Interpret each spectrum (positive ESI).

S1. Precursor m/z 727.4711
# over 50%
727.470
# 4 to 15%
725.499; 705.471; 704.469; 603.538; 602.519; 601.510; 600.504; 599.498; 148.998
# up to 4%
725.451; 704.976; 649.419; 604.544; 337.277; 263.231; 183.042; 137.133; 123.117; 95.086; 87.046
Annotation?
Formula: undetermined. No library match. It comes off at 10.2 min.

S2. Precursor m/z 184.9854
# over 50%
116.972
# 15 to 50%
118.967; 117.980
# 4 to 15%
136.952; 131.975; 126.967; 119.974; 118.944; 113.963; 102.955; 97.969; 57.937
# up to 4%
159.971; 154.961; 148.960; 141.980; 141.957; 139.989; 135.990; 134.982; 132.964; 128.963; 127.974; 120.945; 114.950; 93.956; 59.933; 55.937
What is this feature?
Reads as inorganic or metal-containing ion. It comes off at 13.2 min.

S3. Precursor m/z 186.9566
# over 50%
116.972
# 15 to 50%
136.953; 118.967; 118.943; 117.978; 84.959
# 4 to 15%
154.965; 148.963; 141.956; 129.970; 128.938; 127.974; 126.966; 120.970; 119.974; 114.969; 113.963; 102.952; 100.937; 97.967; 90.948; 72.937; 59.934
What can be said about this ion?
Reads as inorganic or metal-containing ion. It comes off at 13.4 min.

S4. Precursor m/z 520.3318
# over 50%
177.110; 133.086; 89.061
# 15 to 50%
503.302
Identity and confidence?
The ion is C22H50NO12+. This scan alone may not settle the call. It comes off at 3.7 min.

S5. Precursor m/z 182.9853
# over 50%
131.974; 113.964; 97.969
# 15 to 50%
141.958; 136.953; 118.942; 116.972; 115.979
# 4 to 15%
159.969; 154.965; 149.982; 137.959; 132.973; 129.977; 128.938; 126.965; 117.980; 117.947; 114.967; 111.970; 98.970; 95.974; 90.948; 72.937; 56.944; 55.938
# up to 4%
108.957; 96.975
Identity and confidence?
Reads as inorganic or metal-containing ion. It comes off at 13.5 min.

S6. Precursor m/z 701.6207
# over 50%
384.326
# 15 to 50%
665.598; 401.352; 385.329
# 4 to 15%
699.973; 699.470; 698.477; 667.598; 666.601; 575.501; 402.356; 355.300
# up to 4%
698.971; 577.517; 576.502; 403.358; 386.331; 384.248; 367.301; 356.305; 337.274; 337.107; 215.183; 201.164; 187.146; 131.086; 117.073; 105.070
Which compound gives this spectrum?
Tentative composition C44H81N2O4+. Likely class: Fatty Acyls. It comes off at 9.6 min.
Annotated peaks: 355.300 C25H39O+; 384.326 C26H42NO+; 401.352 C26H45N2O+; 575.501 C37H67O4+; 665.598 C44H77N2O2+
Chance of each structure for C44H80N2O4 [M+H]+: CCCCCCC(O)CCCCCCCCCCC(=O)NCc1cccc(CNC(=O)CCCCCCCCCCC(O)CCCCCC)c1, p=28%; CCCCCCC(O)CCCCCCCCCCC(=O)NCc1ccc(CNC(=O)CCCCCCCCCCC(O)CCCCCC)cc1, p=17%; CCCCCCCC(O)CCCCCCCCCC(=O)NCc1cccc(CNC(=O)CCCCCCCCCC(O)CCCCCCC)c1, p=3%; none of these, p=52%

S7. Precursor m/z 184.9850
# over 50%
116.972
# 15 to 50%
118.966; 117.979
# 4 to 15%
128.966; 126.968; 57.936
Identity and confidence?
Reads as inorganic or metal-containing ion. It comes off at 11.7 min.

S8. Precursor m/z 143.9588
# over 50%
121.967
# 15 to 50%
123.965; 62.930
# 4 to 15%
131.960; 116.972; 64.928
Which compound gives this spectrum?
Reads as inorganic or metal-containing ion. It comes off at 12.0 min.

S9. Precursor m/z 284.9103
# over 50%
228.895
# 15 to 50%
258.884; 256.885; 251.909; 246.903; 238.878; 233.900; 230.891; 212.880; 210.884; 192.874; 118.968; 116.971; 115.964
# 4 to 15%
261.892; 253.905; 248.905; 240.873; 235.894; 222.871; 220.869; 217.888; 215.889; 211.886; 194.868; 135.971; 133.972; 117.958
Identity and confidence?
Reads as inorganic or metal-containing ion. It comes off at 11.2 min.

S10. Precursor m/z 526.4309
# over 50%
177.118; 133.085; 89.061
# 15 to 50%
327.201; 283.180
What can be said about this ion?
The ion is C27H60NO8+. This scan alone may not settle the call. It comes off at 8.1 min.

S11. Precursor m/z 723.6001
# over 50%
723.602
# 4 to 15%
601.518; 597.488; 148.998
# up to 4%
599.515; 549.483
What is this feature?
Likely formula C44H80N2O4 ([M+Na]+, ion C44H80N2NaO4+). This ion alone may not settle the call. It comes off at 9.6 min.
Annotated peaks: 549.483 C33H66NaO4+; 723.602 C44H80N2NaO4+ precursor

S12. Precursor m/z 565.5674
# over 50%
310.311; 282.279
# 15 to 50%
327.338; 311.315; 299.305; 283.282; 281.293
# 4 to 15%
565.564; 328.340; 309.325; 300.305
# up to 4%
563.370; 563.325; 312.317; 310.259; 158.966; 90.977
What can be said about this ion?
Tentatively N-[2-(hexadecanoylamino)ethyl]octadecanamide, CCCCCCCCCCCCCCCCCC(=O)NCCNC(=O)CCCCCCCCCCCCCCC or a related isomer (C36H72N2O2, [M+H]+). It comes off at 13.1 min.
Annotated peaks: 282.279 C18H36NO+; 299.305 C18H39N2O+; 309.325 C20H41N2+; 310.311 C20H40NO+; 327.338 C20H43N2O+; 565.564 C36H73N2O2+ precursor
Chance of each structure for C36H72N2O2 [M+H]+: N-[2-(hexadecanoylamino)ethyl]octadecanamide, CCCCCCCCCCCCCCCCCC(=O)NCCNC(=O)CCCCCCCCCCCCCCC, p=58%; none of these, p=42%

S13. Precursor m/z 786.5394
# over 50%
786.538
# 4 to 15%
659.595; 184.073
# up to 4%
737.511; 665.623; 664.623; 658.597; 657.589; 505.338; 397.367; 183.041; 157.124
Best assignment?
Tentative composition C44H78NNaO7P+. This ion alone may not settle the call. It comes off at 10.2 min.

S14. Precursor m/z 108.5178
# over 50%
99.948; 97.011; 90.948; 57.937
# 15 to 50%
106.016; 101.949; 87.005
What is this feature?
Reads as inorganic or metal-containing ion. This scan alone may not settle the call. It comes off at 13.2 min.

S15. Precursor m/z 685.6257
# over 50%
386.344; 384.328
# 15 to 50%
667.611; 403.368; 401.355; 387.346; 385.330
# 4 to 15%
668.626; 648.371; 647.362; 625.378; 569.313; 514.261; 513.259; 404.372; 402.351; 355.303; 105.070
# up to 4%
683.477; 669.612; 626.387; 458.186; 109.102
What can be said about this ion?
Tentative composition C44H81N2O3+. It comes off at 11.1 min.
Annotated peaks: 105.070 C8H9+; 384.328 C26H42NO+; 386.344 C26H44NO+; 401.355 C26H45N2O+; 403.368 C26H47N2O+; 667.611 C44H79N2O2+
Chance of each structure for C44H80N2O3 [M+H]+: CCCCCCCCCCCCCCCCCC(=O)NCc1cccc(CNC(=O)CCCCCCCCCCC(O)CCCCCC)c1, p=26%; none of these, p=74%

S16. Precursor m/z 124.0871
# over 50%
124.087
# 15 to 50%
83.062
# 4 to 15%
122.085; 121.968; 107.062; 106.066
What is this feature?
The ion is C6H10N3+. This scan alone may not settle the call. It comes off at 13.1 min.

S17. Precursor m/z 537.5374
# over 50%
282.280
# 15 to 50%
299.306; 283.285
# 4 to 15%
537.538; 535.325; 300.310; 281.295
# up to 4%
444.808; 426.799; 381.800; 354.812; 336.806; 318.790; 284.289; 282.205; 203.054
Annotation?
Tentatively N-[2-(hexadecanoylamino)ethyl]hexadecanamide, CCCCCCCCCCCCCCCC(=O)NCCNC(=O)CCCCCCCCCCCCCCC or a related isomer (C34H68N2O2, [M+H]+). Likely class: Fatty Acyls. This scan alone may not settle the call. It comes off at 11.9 min.
Annotated peaks: 281.295 C18H37N2+; 282.280 C18H36NO+; 299.306 C18H39N2O+; 537.538 C34H69N2O2+ precursor
Chance of each structure for C34H68N2O2 [M+H]+: N-[2-(hexadecanoylamino)ethyl]hexadecanamide, CCCCCCCCCCCCCCCC(=O)NCCNC(=O)CCCCCCCCCCCCCCC, p=59%; none of these, p=41%

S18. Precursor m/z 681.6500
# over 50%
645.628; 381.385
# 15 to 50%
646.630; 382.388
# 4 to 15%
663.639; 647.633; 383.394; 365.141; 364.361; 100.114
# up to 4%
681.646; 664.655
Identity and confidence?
Tentatively CCCCCCC(O)CCCCCCCCCCC(=O)NCCCCCCNC(=O)CCCCCCCCCCC(O)CCCCCC or a related isomer (C42H84N2O4, [M+H]+). Likely class: Fatty Acyls. It comes off at 9.7 min.
Annotated peaks: 381.385 C24H49N2O+; 645.628 C42H81N2O2+; 663.639 C42H83N2O3+; 681.646 C42H85N2O4+ precursor
Chance of each structure for C42H84N2O4 [M+H]+: CCCCCCC(O)CCCCCCCCCCC(=O)NCCCCCCNC(=O)CCCCCCCCCCC(O)CCCCCC, p=51%; CCCCCCCCC(O)CCCCCCCCC(=O)NCCCCCCNC(=O)CCCCCCCCC(O)CCCCCCCC, p=4%; none of these, p=45%

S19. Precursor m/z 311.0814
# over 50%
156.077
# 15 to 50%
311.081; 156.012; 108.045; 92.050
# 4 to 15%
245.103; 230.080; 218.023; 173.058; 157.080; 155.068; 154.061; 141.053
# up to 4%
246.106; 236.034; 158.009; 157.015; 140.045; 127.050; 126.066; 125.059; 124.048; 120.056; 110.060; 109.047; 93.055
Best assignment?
[M+H]+ of C12H14N4O4S, probably Sulfadimethoxine, COc1cc(NS(=O)(=O)c2ccc(N)cc2)nc(OC)n1. It comes off at 4.4 min.
Annotated peaks: 92.050 C6H6N+ from *c1ccc(N)cc1; 108.045 C6H6NO+; 154.061 C6H8N3O2+ from *Nc1cc(OC)nc(OC)n1; 156.012 C6H6NO2S+ from *S(=O)(=O)c1ccc(N)cc1; 156.077 C6H10N3O2+ from *Nc1cc(OC)nc(OC)n1; 218.023 C6H8N3O4S+ from *S(=O)(=O)Nc1cc(OC)nc(OC)n1; 245.103 C12H13N4O2+; 311.081 C12H15N4O4S+ precursor
Chance of each structure for C12H14N4O4S [M+H]+: Sulfadimethoxine, COc1cc(NS(=O)(=O)c2ccc(N)cc2)nc(OC)n1, p=79%; sulphamoprine, COc1cc(OC)nc(NS(=O)(=O)c2ccc(N)cc2)n1, p=9%; Sulfadoxine, COc1ncnc(NS(=O)(=O)c2ccc(N)cc2)c1OC, p=5%; none of these, p=7%

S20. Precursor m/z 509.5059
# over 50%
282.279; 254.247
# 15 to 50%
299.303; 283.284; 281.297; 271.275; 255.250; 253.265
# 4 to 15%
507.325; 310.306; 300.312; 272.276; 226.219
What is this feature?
Tentatively N-[2-(tetradecanoylamino)ethyl]hexadecanamide, CCCCCCCCCCCCCCCC(=O)NCCNC(=O)CCCCCCCCCCCCC or a related isomer (C32H64N2O2, [M+H]+). Likely class: Fatty Acyls. It comes off at 11.2 min.
Annotated peaks: 253.265 C16H33N2+; 254.247 C16H32NO+; 271.275 C16H35N2O+; 282.279 C18H36NO+
Chance of each structure for C32H64N2O2 [M+H]+: N-[2-(tetradecanoylamino)ethyl]hexadecanamide, CCCCCCCCCCCCCCCC(=O)NCCNC(=O)CCCCCCCCCCCCC, p=50%; none of these, p=50%

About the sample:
Acquired on: maXis
Method: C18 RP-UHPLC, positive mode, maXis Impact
Run type: blank
Project: GFOP - Food - Plate12 fruit vegetable
